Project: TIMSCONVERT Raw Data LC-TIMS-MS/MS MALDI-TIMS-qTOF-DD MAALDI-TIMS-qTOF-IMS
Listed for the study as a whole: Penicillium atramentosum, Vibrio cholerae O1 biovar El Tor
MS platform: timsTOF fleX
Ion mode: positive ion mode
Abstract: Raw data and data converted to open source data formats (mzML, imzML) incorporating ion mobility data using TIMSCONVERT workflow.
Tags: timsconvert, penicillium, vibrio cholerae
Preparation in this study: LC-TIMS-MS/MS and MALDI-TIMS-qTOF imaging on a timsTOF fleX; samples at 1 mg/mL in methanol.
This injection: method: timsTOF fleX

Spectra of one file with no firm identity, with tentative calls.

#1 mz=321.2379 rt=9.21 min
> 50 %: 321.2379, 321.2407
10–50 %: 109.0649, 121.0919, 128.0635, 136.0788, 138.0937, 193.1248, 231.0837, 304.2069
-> The ion is C18H34NaO3+. Another ion of the same compound would help confirm this.

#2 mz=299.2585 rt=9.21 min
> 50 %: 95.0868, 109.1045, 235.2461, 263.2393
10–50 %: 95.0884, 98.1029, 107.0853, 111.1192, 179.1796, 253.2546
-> The ion is C18H35O3+. Much of the strong signal is not assigned to this ion.

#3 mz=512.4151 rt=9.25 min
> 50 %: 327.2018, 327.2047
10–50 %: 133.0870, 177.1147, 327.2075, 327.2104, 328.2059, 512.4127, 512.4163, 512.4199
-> Tentative composition C26H58NO8+.

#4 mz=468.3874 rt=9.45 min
> 50 %: 451.3652 [C24H51O7+ loss of NH3], 451.3685
10–50 %: 133.0851, 177.1147, 177.1168, 451.3585 [C24H51O7+ loss of NH3], 451.3618 [C24H51O7+ loss of NH3], 452.3662, 452.3696, 468.3899 [precursor]
-> Tentative composition C24H54NO7+. A better scan would help confirm this. Estimated probability 0.71.

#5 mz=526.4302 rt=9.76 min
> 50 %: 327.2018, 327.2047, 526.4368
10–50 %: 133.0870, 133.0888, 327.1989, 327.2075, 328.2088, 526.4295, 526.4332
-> Tentative composition C27H60NO8+. Another ion of the same compound would help confirm this.

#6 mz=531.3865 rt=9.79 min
> 50 %: 531.3903 [precursor]
10–50 %: 531.3830 [precursor], 531.3867 [precursor], 531.3939
≤ 10 %: 98.0716, 185.0826 [C9H13O4+], 403.2349, 428.3106, 435.1797, 487.1169
-> Likely formula C27H56O8 ([M+Na]+, ion C27H56NaO8+). Another ion of the same compound would help confirm this. Estimated probability 0.80.

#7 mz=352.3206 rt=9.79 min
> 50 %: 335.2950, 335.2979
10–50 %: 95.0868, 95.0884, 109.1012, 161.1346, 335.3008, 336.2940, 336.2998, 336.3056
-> Tentative composition C22H42NO2+.

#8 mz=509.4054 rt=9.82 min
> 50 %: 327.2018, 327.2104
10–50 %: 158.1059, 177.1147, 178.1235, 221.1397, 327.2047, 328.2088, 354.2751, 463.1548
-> Tentative composition C27H57O8+. A better scan would help confirm this. Much of the strong signal is not assigned to this ion.

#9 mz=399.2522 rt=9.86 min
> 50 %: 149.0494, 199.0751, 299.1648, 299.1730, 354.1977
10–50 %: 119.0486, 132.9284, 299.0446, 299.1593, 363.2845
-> Tentative composition C18H40O7P+. A better scan would help confirm this. Much of the strong signal is not assigned to this ion.

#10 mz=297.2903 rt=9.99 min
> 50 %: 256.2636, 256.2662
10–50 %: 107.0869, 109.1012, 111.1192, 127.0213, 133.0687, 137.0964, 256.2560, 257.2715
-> Tentative composition C18H37N2O+. Another ion of the same compound would help confirm this. Much of the strong signal is not assigned to this ion.

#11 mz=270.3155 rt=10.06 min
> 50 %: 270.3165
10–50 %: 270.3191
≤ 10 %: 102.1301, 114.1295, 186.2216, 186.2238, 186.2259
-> Tentative composition C18H40N+.

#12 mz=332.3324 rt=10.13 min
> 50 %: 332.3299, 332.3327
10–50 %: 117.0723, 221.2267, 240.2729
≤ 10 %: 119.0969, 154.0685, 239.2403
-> Tentatively Benzyl-dimethyl-tetradecylammonium, CCCCCCCCCCCCCC[N+](C)(C)Cc1ccccc1 or a related isomer (C23H42N, [M]+).

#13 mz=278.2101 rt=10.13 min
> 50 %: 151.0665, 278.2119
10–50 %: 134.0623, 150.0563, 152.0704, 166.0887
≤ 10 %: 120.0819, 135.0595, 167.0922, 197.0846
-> Likely formula C17H27NO2 ([M+H]+, ion C17H28NO2+). Much of the strong signal is not assigned to this ion.

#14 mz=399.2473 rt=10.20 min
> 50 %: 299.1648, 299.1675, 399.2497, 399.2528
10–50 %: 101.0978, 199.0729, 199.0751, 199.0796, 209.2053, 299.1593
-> The ion is C18H40O7P+.

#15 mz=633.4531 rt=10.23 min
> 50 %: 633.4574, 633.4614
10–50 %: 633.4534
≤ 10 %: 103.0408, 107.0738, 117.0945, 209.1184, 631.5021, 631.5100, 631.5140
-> Tentative composition C32H66NaO10+. Another ion of the same compound would help confirm this.

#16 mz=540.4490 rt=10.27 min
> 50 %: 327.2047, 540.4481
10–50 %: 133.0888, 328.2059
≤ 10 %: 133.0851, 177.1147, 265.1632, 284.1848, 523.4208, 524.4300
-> Tentative composition C28H62NO8+. Much of the strong signal is not assigned to this ion.

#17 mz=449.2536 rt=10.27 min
> 50 %: 369.3000 [C20H42NaO4+ loss of SO3]
10–50 %: 369.2970 [C20H42NaO4+ loss of SO3], 370.3028, 449.2592 [precursor]
≤ 10 %: 369.2787, 370.3059, 449.2559 [precursor]
-> Tentatively 2-[2-(2-tetradecoxyethoxy)ethoxy]ethyl hydrogen sulfate, CCCCCCCCCCCCCCOCCOCCOCCOS(=O)(=O)O or a related isomer (C20H42O7S, [M+Na]+). Estimated probability 0.60.

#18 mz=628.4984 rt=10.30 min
> 50 %: 628.5035 [precursor]
10–50 %: 133.0870, 133.0924, 415.2546 [C18H39O10+]
≤ 10 %: 105.0735, 107.0771, 117.0928, 353.2229, 547.2880, 611.4664
-> Tentative composition C32H70NO10+. Estimated probability 0.73.

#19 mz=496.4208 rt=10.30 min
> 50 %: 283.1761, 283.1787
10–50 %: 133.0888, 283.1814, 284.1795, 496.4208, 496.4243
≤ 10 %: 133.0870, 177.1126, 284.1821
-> Likely formula C26H54O7 ([M+NH4]+, ion C26H58NO7+). Much of the strong signal is not assigned to this ion.

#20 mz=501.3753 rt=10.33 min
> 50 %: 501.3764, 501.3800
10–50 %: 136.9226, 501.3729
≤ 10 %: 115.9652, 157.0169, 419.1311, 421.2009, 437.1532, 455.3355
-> Tentative composition C26H54NaO7+. Another ion of the same compound would help confirm this.

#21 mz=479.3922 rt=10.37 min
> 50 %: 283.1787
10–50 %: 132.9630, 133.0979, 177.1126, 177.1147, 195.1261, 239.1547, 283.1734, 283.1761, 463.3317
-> Tentative composition C26H55O7+. Another ion of the same compound would help confirm this. Much of the strong signal is not assigned to this ion.

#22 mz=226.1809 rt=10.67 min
> 50 %: 95.0853 [C7H11+], 95.0868 [C7H11+], 163.1508
10–50 %: 97.0648 [C6H9O+], 107.0869 [C8H11+], 114.0941, 138.1290, 140.1197, 173.1330 [C13H17+ loss of 2 H2O + NH3], 209.1573
-> Tentative composition C13H24NO2+. Estimated probability 0.72.

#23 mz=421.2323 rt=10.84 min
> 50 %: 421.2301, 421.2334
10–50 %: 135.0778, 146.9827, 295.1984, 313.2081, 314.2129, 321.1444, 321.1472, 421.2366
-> Tentative composition C18H39NaO7P+.

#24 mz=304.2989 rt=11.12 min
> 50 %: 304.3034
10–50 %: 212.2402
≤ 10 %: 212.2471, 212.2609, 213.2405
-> Tentative composition C21H38N+.

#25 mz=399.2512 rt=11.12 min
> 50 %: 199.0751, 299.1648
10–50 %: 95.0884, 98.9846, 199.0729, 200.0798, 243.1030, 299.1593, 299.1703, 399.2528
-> Tentative composition C18H40O7P+.

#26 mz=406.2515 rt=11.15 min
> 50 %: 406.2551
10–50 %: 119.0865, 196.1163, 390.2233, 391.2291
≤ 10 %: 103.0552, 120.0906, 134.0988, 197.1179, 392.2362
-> C30H31N, seen as [M+H]+; assigned to diAMS, CC(C)(c1ccccc1)c1ccc(Nc2ccc(C(C)(C)c3ccccc3)cc2)cc1.

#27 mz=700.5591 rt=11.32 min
> 50 %: 700.5564 [precursor], 700.5606 [precursor]
10–50 %: 97.1022 [C7H13+], 133.0851, 133.0870, 133.0888, 177.1147, 700.5522 [precursor], 700.5648 [precursor], 700.5690
-> Tentative composition C36H78NO11+. Estimated probability 0.74.

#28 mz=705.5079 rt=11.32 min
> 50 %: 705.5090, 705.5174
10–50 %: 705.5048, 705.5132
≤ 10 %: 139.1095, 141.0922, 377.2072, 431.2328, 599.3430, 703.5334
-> Tentative composition C36H74NaO11+. Another ion of the same compound would help confirm this.

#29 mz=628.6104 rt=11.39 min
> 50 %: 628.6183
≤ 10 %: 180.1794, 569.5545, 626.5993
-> Reads as inorganic or metal-containing ion. Estimated probability 0.65.

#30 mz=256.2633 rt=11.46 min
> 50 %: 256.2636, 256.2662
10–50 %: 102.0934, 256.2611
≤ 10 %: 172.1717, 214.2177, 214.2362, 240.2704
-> Likely formula C16H33NO ([M+H]+, ion C16H34NO+).

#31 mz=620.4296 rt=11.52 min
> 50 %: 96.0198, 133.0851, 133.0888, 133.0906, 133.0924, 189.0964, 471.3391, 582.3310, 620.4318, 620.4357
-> Tentative composition C32H63NO8P+.

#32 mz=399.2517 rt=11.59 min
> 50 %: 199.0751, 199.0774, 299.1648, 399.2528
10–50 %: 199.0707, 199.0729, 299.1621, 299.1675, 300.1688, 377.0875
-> Tentative composition C18H40O7P+.

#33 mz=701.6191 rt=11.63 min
> 50 %: 701.6192 [precursor]
10–50 %: 117.0705 [C9H9+], 131.0892, 665.5978 [C44H77N2O2+ loss of 2 H2O], 665.6059, 666.5970, 666.6052, 683.6117 [C44H79N2O3+ loss of H2O], 684.6119, 701.6276
-> Tentative composition C44H81N2O4+. Estimated probability 0.57.
Candidates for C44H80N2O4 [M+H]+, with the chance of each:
- CCCCCCC(O)CCCCCCCCCCC(=O)NCc1cccc(CNC(=O)CCCCCCCCCCC(O)CCCCCC)c1, p=0.18
- 1-N,3-N-bis(12-hydroxyoctadecyl)benzene-1,3-dicarboxamide, CCCCCCC(O)CCCCCCCCCCCNC(=O)c1cccc(C(=O)NCCCCCCCCCCCC(O)CCCCCC)c1, p=0.05
- 12,26-dihydroxy-19-(3-methylphenyl)heptatriacontanediamide, Cc1cccc(C(CCCCCCC(O)CCCCCCCCCCC(N)=O)CCCCCCC(O)CCCCCCCCCCC(N)=O)c1, p=0.05
- none of these, p=0.72

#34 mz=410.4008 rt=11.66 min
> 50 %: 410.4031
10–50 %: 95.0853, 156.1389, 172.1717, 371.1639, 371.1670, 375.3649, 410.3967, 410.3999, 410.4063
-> Tentative composition C26H52NO2+.
